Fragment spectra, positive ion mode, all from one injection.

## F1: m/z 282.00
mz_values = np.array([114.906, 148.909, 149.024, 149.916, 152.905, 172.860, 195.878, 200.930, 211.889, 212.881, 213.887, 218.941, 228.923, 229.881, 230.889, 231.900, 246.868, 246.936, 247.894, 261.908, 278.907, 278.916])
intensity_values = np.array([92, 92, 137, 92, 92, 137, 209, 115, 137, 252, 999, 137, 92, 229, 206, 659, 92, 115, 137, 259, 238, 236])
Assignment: Reads as inorganic or metal-containing ion. (p = 0.80). tR 1412 s.

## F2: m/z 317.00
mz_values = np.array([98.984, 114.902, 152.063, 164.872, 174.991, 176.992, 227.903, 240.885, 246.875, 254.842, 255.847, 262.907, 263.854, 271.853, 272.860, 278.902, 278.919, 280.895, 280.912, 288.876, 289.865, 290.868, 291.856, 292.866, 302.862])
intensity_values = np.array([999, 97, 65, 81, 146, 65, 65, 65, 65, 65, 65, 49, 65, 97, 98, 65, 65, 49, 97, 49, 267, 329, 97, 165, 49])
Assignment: Reads as inorganic or metal-containing ion. (p = 0.80). tR 1412 s.

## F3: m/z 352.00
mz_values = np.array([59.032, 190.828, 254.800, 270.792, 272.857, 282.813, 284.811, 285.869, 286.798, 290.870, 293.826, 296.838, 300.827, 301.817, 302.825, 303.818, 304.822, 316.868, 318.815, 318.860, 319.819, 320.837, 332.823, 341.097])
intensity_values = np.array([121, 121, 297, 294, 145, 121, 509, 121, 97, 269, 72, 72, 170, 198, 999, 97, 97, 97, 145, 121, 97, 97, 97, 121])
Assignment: Reads as inorganic or metal-containing ion. (p = 0.80). tR 1412 s.

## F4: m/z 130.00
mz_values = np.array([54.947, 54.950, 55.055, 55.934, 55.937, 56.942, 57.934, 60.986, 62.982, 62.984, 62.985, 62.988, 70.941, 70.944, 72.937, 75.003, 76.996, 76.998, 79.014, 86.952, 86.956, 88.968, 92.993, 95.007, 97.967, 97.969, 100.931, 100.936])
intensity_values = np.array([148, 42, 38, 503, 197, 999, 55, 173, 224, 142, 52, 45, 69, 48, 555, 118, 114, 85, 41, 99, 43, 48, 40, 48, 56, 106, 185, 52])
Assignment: Reads as inorganic or metal-containing ion. (p = 0.80). tR 1412 s.

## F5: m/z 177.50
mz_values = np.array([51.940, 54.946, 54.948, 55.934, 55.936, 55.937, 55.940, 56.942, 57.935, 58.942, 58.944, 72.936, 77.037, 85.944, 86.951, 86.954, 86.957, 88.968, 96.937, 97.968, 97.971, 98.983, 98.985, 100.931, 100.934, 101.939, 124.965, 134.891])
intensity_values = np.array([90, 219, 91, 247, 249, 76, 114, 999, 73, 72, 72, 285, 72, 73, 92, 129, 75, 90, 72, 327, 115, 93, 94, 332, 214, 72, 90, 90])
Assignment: Reads as inorganic or metal-containing ion. (p = 0.80). tR 1412 s.

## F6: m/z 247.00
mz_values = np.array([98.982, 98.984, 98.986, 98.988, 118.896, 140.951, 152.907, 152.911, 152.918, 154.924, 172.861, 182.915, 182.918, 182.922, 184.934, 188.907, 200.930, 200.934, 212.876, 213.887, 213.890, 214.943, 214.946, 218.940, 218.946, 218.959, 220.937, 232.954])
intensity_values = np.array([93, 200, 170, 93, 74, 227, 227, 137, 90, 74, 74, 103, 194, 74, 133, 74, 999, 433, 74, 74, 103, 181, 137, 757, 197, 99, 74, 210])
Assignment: Reads as inorganic or metal-containing ion. (p = 0.80). tR 1412 s.

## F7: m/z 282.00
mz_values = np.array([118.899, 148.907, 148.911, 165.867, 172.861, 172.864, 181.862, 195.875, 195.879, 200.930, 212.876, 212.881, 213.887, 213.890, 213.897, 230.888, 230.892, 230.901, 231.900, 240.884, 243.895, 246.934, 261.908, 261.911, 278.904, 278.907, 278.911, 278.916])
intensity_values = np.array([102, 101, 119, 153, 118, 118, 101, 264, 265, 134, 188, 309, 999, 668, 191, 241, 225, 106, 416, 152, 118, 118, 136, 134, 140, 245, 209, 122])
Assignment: Reads as inorganic or metal-containing ion. This scan alone may not settle the call. (p = 0.78). tR 1412 s.

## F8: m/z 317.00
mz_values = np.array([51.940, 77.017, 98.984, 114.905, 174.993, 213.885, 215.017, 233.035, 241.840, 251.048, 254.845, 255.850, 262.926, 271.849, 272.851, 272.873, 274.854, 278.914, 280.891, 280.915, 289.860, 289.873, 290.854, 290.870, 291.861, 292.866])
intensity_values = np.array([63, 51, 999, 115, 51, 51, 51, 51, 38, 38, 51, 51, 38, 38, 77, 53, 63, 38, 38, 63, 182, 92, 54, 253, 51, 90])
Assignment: Reads as inorganic or metal-containing ion. (p = 0.65). tR 1412 s.

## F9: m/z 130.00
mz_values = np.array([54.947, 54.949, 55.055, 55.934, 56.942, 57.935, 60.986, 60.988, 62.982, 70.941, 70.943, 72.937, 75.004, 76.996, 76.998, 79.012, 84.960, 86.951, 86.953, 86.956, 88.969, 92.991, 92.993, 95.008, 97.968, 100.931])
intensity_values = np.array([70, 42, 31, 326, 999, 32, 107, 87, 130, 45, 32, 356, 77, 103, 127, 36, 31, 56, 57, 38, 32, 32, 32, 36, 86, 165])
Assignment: Reads as inorganic or metal-containing ion. (p = 0.80). tR 1413 s.

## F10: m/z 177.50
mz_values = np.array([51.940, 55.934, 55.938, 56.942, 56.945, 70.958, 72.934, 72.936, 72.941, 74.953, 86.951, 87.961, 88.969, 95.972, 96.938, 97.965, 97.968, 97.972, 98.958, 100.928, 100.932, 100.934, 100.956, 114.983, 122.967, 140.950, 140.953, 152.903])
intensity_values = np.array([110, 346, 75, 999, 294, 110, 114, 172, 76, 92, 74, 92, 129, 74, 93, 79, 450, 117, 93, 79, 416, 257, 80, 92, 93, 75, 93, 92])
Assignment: Reads as inorganic or metal-containing ion. This scan alone may not settle the call. (p = 0.78). tR 1413 s.

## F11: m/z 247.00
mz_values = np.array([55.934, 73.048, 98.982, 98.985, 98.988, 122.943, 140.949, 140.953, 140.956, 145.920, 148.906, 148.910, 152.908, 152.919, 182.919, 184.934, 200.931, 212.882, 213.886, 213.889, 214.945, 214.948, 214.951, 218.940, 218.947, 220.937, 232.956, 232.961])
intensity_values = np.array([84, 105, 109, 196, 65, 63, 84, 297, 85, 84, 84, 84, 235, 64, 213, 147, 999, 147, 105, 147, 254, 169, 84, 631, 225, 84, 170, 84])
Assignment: Reads as inorganic or metal-containing ion. (p = 0.80). tR 1413 s.

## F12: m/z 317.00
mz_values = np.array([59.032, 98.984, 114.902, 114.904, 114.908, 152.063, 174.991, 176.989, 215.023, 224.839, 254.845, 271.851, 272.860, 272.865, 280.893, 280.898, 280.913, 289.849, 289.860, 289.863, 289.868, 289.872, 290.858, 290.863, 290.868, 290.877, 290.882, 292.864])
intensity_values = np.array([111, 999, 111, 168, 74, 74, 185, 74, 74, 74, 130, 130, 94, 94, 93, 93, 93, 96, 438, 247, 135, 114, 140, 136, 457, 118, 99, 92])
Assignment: Reads as inorganic or metal-containing ion. (p = 0.80). tR 1413 s.

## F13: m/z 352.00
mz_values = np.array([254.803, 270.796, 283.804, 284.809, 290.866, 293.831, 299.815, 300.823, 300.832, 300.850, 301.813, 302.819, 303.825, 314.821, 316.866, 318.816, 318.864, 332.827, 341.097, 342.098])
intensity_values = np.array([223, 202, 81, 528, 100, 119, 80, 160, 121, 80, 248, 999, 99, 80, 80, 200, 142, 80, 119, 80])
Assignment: Reads as inorganic or metal-containing ion. This scan alone may not settle the call. (p = 0.78). tR 1413 s.

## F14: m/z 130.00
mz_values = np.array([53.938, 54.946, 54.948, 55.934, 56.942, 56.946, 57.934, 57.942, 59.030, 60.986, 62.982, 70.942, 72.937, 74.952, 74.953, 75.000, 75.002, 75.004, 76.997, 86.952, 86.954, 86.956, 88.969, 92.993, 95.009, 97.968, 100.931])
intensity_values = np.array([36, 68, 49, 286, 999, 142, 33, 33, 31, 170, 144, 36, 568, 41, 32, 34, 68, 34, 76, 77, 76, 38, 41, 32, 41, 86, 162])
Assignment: Reads as inorganic or metal-containing ion. (p = 0.80). tR 1413 s.

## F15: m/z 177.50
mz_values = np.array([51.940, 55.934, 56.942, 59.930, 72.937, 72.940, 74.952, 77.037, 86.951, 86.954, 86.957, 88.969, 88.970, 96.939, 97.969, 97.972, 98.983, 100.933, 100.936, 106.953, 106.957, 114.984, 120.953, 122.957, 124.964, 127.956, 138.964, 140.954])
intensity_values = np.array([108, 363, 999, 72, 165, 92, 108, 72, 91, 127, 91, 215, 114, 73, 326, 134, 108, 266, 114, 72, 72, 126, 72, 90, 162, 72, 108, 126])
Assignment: Reads as inorganic or metal-containing ion. (p = 0.80). tR 1413 s.

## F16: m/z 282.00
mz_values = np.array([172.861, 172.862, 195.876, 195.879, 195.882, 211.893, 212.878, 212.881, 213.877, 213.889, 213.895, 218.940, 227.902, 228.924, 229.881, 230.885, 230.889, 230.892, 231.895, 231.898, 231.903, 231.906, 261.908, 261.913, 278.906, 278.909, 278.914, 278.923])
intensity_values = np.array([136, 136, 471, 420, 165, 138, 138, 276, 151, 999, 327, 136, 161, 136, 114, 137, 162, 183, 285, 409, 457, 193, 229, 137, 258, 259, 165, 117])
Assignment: Reads as inorganic or metal-containing ion. (p = 0.80). tR 1414 s.

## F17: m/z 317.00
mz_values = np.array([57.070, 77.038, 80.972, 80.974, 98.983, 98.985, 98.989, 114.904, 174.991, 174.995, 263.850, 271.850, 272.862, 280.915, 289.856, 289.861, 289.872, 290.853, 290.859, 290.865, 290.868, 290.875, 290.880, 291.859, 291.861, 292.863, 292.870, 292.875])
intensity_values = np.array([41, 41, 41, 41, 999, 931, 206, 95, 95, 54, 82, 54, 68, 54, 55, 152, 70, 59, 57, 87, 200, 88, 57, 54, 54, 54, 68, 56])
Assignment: Reads as inorganic or metal-containing ion. (p = 0.65). tR 1414 s.

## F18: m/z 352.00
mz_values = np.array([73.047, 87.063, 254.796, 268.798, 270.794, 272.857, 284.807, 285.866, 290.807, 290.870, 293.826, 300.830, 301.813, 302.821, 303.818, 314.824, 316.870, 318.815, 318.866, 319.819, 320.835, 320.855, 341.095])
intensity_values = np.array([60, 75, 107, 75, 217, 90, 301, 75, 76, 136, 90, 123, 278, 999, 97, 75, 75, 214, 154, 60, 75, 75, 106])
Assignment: Reads as inorganic or metal-containing ion. This scan alone may not settle the call. (p = 0.78). tR 1414 s.

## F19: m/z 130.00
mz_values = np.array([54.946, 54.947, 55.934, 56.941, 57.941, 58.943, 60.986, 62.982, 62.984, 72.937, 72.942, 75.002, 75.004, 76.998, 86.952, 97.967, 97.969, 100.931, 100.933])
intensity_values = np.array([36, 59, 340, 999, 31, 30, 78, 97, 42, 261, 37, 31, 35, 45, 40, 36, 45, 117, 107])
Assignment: Reads as inorganic or metal-containing ion. (p = 0.80). tR 1414 s.

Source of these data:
Method: in-house method, reversed-phase LC-HRMS
Run type: blank
